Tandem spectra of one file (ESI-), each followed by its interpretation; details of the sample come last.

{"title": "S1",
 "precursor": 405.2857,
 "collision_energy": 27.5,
 "peak_list": {"50.8565": 3, "53.2702": 2, "53.2917": 2, "53.4300": 3, "54.4902": 3, "59.0138": [100, "C2H3O2-"], "60.2627": 2, "61.6906": 3, "61.9063": 3, "61.9880": 3, "62.2444": 2, "64.7785": 3, "132.4867": 3, "148.6076": 4, "353.5617": 3}}
The ion is C21H41O7-.

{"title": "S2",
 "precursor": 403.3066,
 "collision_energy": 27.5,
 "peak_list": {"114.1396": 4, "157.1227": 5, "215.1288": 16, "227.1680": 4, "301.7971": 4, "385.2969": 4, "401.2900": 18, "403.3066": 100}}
The ion is C22H43O6-.

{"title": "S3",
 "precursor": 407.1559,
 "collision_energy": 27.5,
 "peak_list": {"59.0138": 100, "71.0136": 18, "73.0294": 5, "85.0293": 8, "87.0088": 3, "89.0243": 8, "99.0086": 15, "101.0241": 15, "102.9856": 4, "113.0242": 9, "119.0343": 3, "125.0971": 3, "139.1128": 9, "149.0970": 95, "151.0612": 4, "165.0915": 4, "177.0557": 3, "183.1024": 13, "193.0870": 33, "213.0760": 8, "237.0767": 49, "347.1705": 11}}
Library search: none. No confident formula. Fragments with one fitting formula: 149.0970 C10H13O-, 139.1128 C9H15O-, 113.0242 C5H5O3-, 101.0241 C4H5O3-, 99.0086 C4H3O3-, 89.0243 C3H5O3-, 85.0293 C4H5O2-, 71.0136 C3H3O2-, 59.0138 C2H3O2-.

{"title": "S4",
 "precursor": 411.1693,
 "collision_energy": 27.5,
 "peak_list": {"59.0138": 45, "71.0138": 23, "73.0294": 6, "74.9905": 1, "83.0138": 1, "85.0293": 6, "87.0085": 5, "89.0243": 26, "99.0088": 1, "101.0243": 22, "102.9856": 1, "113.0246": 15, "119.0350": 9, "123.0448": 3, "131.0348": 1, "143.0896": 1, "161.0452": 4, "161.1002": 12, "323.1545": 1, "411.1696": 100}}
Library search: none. Formula candidates: C17H31O9S- (83% of fragment height). Under C17H31O9S-: fragment formulas: 161.1002 C8H17OS-, 161.0452 C6H9O5-, 123.0448 C7H7O2-, 119.0350 C4H7O4-, 113.0246 C5H5O3-, 101.0243 C4H5O3-, 89.0243 C3H5O3-, 87.0085 C3H3O3-, 85.0293 C4H5O2-, 73.0294 C3H5O2-, 71.0138 C3H3O2-, 59.0138 C2H3O2-.

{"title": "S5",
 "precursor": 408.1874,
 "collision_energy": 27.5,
 "peak_list": {"73.0294": [21, "C3H5O2-"], "83.0502": [6, "C5H7O-"], "85.0294": [6, "C4H5O2-"], "93.0344": [50, "C6H5O-"], "99.0084": [9, "C4H3O3-"], "99.0449": [8, "C5H7O2-"], "111.0450": [33, "C6H7O2-"], "129.0191": 2, "137.0243": [23, "C7H5O3-"], "143.0346": 2, "155.0349": [16, "C7H7O4-"], "173.0453": [100, "C7H9O5-"], "349.1144": [7, "C14H21O10- loss of C3H9N"]}}
Tentative composition C17H30NO10-.

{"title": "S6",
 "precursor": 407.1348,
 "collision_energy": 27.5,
 "peak_list": {"59.0137": [21, "C2H3O2-"], "72.9928": [83, "C2HO3-"], "117.0708": [12, "C9H9-"], "133.9139": 10, "161.0610": [14, "C10H9O2-"], "217.1587": 13, "223.9229": 10, "229.1590": 46, "245.1554": [13, "C16H21O2-"], "271.1322": 15, "279.1597": 10, "319.1543": 11, "351.1465": [88, "C18H23O7- loss of C2O2"], "363.1437": 15, "407.1346": [100, "C20H23O9- (precursor)"]}}
Tentative composition C20H23O9-.
Possible structures for C20H24O9 [M-H]- (probability): 0.17 CCC=CC1=C(CC(C=C(C(=O)O)C(CCC(=O)O)C(=O)O)CC)C(=O)OC1=O; 0.83 none of these

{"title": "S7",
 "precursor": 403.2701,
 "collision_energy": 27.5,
 "peak_list": {"59.0138": [100, "C2H3O2-"]}}
Likely formula C21H40O7 ([M-H]-, ion C21H39O7-).

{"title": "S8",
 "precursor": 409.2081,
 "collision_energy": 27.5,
 "peak_list": {"59.0138": [100, "C2H3O2-"], "89.0242": 3, "349.1866": 3}}
Likely formula C18H34O10 ([M-H]-, ion C18H33O10-).

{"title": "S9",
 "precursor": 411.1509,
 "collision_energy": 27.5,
 "peak_list": {"59.0137": [29, "C2H3O2-"], "71.0138": [25, "C3H3O2-"], "73.0294": [11, "C3H5O2-"], "83.0137": [4, "C4H3O2-"], "85.0295": [18, "C4H5O2-"], "89.0245": [6, "C3H5O3-"], "95.0138": 3, "101.0243": [32, "C4H5O3-"], "113.0243": [15, "C5H5O3-"], "135.0454": [15, "C8H7O2-"], "159.0812": 3, "161.0453": [10, "C6H9O5-"], "177.0925": [5, "C11H13O2-"], "207.0875": [14, "C8H15O6-"], "248.1171": 2, "249.1244": 100, "369.1402": [26, "C14H25O11- loss of C2H2O"], "411.1487": [35, "C16H27O12- (precursor)"]}}
Likely formula C16H28O12 ([M-H]-, ion C16H27O12-).
Possible structures for C16H28O12 [M-H]- (probability): 0.17 OCC1OC(OC2C(CO)OC(OCCC3CO3)C(O)C2O)C(O)C(O)C1O; 0.09 CCOC1OC(CO)C(O)C(O)C1OC1OC(COC(C)=O)C(O)C(O)C1O; 0.06 C=CCOC1OC(COC2OC(C(O)CO)C(O)C(O)C2O)C(O)C(O)C1O; 0.05 CCC(=O)C(O)C1OC(CO)C(OC2OC(CO)C(O)C(O)C2O)C(O)C1O; 0.63 none of these

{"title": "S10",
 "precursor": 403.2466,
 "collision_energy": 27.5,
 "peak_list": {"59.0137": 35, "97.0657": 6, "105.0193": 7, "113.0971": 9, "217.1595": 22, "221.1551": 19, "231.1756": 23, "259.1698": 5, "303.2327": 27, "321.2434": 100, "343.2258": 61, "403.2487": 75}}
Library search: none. No confident formula. Precursor loses C2H4O2 to 343.2258. Fragments with one fitting formula: 113.0971 C7H13O-, 105.0193 C3H5O4-, 97.0657 C6H9O-, 59.0137 C2H3O2-.

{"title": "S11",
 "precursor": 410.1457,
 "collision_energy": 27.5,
 "peak_list": {"135.0452": [100, "C8H7O2-"], "248.0927": [45, "C13H14NO4-"], "410.1455": [27, "C19H24NO9- (precursor)"]}}
Tentative composition C19H24NO9-.

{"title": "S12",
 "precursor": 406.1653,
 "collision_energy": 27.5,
 "peak_list": {"58.0296": [7, "C2H4NO-"], "59.0137": [8, "C2H3O2-"], "74.0247": [20, "C2H4NO2-"], "86.0247": [8, "C3H4NO2-"], "99.0564": [21, "C4H7N2O-"], "127.0512": 3, "128.0352": [56, "C5H6NO3-"], "133.0694": [15, "C6H13OS-"], "135.0560": [7, "C7H7N2O-"], "141.0675": 3, "143.0460": [81, "C5H7N2O3-"], "146.0460": [4, "C5H8NO4-"], "153.0672": [6, "C7H9N2O2-"], "167.0465": [5, "C7H7N2O3-"], "167.0823": [3, "C8H11N2O2-"], "179.0463": [9, "C8H7N2O3-"], "181.0619": 3, "210.0883": [10, "C9H12N3O3-"], "254.0799": [12, "C12H14O6-•"], "272.0893": [18, "C10H14N3O6-"], "388.1561": [9, "C16H26N3O6S- loss of H2O"], "406.1658": [100, "C16H28N3O7S- (precursor)"]}}
[M-H]- of C16H29N3O7S; a weak lead is CCCCCC(O)SCC(NC(=O)CCC(N)C(=O)O)C(=O)NCC(=O)O or something close to it. Class: Carboxylic acids and derivatives.

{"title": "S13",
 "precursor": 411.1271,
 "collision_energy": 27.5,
 "peak_list": {"72.0090": [25, "C2H2NO2-"], "74.0246": [25, "C2H4NO2- glycinate"], "100.0039": [67, "C3H2NO3-"], "100.0404": 2, "118.0509": [100, "C4H8NO3-"], "144.0301": [29, "C5H6NO4-"], "160.0263": 3, "249.1246": 2, "411.1268": [7, "C15H19N6O8- (precursor)"]}}
[M-H]- of C15H20N6O8, probably N6-Threonylcarbamoyladenosine, CC(O)C(NC(=O)Nc1ncnc2c1ncn2C1OC(CO)C(O)C1O)C(=O)O. Class: Purine nucleosides.
Possible structures for C15H20N6O8 [M-H]- (probability): 0.86 N6-Threonylcarbamoyladenosine, CC(O)C(NC(=O)Nc1ncnc2c1ncn2C1OC(CO)C(O)C1O)C(=O)O; 0.14 none of these

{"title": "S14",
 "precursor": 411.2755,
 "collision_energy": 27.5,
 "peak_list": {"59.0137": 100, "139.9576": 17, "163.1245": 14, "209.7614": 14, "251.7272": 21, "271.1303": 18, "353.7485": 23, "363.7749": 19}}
Tentative composition C23H39O6-. Some main peaks are unassigned, so the spectrum may be mixed.

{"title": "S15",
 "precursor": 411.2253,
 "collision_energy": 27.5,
 "peak_list": {"59.0138": [100, "C2H3O2-"], "82.0410": [38, "C3H4N3-"], "118.0509": [5, "C4H8NO3-"], "155.0710": [6, "C8H11O3-"], "195.1252": [21, "C9H15N4O-"], "351.2040": [46, "C17H27N4O4- loss of C2H4O2"]}}
Tentative composition C19H31N4O6-.

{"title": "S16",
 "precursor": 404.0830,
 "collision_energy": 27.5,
 "peak_list": {"61.9883": 23, "135.0452": [17, "C8H7O2-"], "161.0242": [100, "C9H5O3-"], "161.0457": [4, "C6H9O5-"], "179.0348": [39, "C9H7O4-"], "179.0555": [7, "C6H11O6-"], "341.0878": 87}}
Tentative composition C15H18NO12-.

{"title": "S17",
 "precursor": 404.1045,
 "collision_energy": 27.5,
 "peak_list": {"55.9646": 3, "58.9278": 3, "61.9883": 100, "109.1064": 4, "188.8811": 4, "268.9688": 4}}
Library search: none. Formula candidates: C12H22NO14- (51% of fragment height); C25H14N3O3- (51% of fragment height).

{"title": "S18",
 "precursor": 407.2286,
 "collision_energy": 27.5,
 "peak_list": {"59.0137": [100, "C2H3O2-"]}}
Tentative composition C19H35O9-.

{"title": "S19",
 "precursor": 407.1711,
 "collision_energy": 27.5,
 "peak_list": {"59.0137": 3, "122.0371": 2, "149.0241": [72, "C8H5O3-"], "150.0320": [70, "C8H6O3-•"], "164.0479": [36, "C9H8O3-•"], "165.0556": [100, "C9H9O3-"], "180.0425": 8, "193.0872": [4, "C11H13O3-"], "195.0661": [42, "C10H11O4-"], "196.0742": 2, "211.0974": [7, "C11H15O4-"], "300.9955": 2, "344.1257": 19, "345.0971": 3, "359.1496": [67, "C20H23O6- loss of CH4O2"], "407.1718": [3, "C21H27O8- (precursor)"]}}
[M-H]- of C21H28O8; best candidate, uncertain: COc1cc(C(O)C(CO)Oc2c(OC)cc(CCCO)cc2OC)ccc1O.
Possible structures for C21H28O8 [M-H]- (probability): 0.53 COc1cc(C(O)C(CO)Oc2c(OC)cc(CCCO)cc2OC)ccc1O; 0.03 COc1ccc(C(O)C(CO)Oc2c(OC)cc(C(C)O)cc2OC)cc1OC; 0.44 none of these

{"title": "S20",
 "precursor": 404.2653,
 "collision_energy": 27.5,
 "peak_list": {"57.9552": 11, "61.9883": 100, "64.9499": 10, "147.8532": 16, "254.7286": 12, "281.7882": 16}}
Tentative composition C20H38NO7-.

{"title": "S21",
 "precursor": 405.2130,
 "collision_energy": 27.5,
 "peak_list": {"59.0137": [100, "C2H3O2-"], "405.2082": 2}}
Likely formula C19H34O9 ([M-H]-, ion C19H33O9-).

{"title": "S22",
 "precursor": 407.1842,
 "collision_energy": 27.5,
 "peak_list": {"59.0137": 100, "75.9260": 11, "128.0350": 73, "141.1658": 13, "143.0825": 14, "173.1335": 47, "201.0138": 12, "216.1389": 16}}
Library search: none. Formula candidates: C21H23N6O3- (76% of fragment height). Fragments with one fitting formula: 173.1335 C13H17-, 143.0825 C6H11N2O2-, 128.0350 C5H6NO3-, 59.0137 C2H3O2-.

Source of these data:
Source given for the study: Selaginella moellendorffii
Acquired on: Q Exactive
Dataset: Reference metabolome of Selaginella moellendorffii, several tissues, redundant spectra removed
